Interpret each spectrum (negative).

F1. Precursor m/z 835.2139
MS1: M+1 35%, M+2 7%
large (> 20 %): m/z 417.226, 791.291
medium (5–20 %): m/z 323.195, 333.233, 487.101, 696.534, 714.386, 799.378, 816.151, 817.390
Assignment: The ion is C34H43O24-. Another ion of the same compound would help confirm this. Much of the strong signal is not assigned to this ion. It comes off at 34.9 min. Energy setting: 35.

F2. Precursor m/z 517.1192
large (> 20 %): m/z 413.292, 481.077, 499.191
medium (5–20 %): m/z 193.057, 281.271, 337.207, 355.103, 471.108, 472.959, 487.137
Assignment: Best ion formula, uncertain: C21H25O15-. Much of the strong signal is not assigned to this ion. The spectrum may be mixed. It comes off at 35.1 min. Energy setting: 35.

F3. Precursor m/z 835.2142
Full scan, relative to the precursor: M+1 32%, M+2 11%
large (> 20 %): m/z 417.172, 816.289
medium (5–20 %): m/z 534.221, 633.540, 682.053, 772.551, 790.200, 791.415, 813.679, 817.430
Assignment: The ion is C34H43O24-. Another ion of the same compound would help confirm this. Much of the strong signal is not assigned to this ion. It comes off at 34.8 min. Energy setting: 35.

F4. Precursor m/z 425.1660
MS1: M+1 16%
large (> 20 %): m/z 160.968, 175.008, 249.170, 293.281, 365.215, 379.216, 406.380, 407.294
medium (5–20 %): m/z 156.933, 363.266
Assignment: Best ion formula, uncertain: C17H29O12-. This scan alone may not settle the call. Much of the strong signal is not assigned to this ion. It comes off at 35.0 min. Energy setting: 35.

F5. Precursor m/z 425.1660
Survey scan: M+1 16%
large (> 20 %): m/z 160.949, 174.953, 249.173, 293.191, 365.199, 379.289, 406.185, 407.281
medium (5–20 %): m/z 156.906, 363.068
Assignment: Best ion formula, uncertain: C17H29O12-. This scan alone may not settle the call. Much of the strong signal is not assigned to this ion. It comes off at 35.0 min. Energy setting: 35.

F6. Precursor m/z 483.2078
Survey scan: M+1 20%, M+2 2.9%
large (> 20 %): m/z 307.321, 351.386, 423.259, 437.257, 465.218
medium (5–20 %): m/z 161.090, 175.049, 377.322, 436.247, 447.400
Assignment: The ion is C20H35O13-. This scan alone may not settle the call. Much of the strong signal is not assigned to this ion. It comes off at 35.1 min. Energy setting: 35.

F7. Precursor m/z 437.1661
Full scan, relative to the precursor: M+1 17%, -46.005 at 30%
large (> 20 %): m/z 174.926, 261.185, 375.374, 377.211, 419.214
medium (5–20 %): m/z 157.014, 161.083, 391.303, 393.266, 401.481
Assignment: Best ion formula, uncertain: C18H29O12-. Much of the strong signal is not assigned to this ion. It comes off at 35.0 min. Energy setting: 35.

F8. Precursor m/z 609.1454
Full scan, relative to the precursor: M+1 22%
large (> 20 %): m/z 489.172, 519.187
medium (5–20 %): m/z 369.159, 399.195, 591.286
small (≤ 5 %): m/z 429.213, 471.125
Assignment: The ion is C27H29O16-. This scan alone may not settle the call. It comes off at 35.0 min. Energy setting: 35.

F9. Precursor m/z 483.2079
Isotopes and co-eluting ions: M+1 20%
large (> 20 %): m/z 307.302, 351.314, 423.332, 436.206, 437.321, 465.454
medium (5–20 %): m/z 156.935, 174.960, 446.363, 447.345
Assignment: The ion is C20H35O13-. This scan alone may not settle the call. Much of the strong signal is not assigned to this ion. It comes off at 35.1 min. Energy setting: 35.

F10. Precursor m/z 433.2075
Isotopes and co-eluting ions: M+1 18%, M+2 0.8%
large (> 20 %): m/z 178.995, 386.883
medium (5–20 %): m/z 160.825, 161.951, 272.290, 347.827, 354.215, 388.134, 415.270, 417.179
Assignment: Best ion formula, uncertain: C20H33O10-. Much of the strong signal is not assigned to this ion. It comes off at 35.0 min. Energy setting: 35.

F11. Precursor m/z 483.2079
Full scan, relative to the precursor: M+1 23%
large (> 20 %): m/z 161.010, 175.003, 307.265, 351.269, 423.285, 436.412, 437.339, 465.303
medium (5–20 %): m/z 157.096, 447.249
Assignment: The ion is C20H35O13-. This scan alone may not settle the call. Much of the strong signal is not assigned to this ion. It comes off at 35.1 min. Energy setting: 35.

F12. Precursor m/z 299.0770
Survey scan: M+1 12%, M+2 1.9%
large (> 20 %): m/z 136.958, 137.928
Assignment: The ion is C13H15O8-. This scan alone may not settle the call. Much of the strong signal is not assigned to this ion. It comes off at 35.0 min. Energy setting: 35.

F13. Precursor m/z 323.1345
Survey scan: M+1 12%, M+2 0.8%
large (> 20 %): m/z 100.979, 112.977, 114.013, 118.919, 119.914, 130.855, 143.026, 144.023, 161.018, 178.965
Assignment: The ion is C13H23O9-. This scan alone may not settle the call. Much of the strong signal is not assigned to this ion. It comes off at 34.9 min. Energy setting: 35.

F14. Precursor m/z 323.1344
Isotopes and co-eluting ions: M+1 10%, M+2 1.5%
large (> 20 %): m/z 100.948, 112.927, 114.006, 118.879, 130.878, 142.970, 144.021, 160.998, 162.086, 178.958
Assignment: The ion is C13H23O9-. This scan alone may not settle the call. Much of the strong signal is not assigned to this ion. It comes off at 34.9 min. Energy setting: 35.

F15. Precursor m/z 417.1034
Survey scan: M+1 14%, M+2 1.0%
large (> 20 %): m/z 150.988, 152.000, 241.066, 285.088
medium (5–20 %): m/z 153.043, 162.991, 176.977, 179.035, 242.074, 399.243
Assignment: The ion is C17H21O12-. This scan alone may not settle the call. Much of the strong signal is not assigned to this ion. It comes off at 34.8 min. Energy setting: 35.

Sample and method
Listed for the study as a whole: Petroselinum crispum, blank sample
Mass spectrometer: LTQ-FT (Thermo Fisher Scientific)
Sample metadata: tissue: shoot; cultivar: Paramount; treatment: cultivation shelf grown; organism: Petroselinum crispum
Dataset: LC-MS analysis of parsley
